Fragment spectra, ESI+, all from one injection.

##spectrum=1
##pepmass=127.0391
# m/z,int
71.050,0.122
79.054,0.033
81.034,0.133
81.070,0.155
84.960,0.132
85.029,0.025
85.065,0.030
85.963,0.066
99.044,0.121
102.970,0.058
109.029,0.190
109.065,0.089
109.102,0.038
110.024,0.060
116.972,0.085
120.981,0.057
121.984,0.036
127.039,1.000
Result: The ion is C6H7O3+. Retention 552 s.

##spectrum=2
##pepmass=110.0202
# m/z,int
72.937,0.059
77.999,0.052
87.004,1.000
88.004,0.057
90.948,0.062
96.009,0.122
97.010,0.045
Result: Likely magnesium adduct ion: MgC2H4N3O+. Estimated probability 0.92. Retention 554 s.

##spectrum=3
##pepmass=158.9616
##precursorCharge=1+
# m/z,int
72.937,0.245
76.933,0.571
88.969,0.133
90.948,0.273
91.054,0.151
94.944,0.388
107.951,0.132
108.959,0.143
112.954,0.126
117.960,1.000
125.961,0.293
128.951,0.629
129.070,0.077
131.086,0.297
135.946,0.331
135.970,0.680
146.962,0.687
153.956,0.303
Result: Likely inorganic or metal-containing ion. Estimated probability 0.80. Retention 555 s.

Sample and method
Acquired on: Q Exactive
Run type: blank
Method: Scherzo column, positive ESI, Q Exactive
Title: Tomato Endophyte Positive Mode
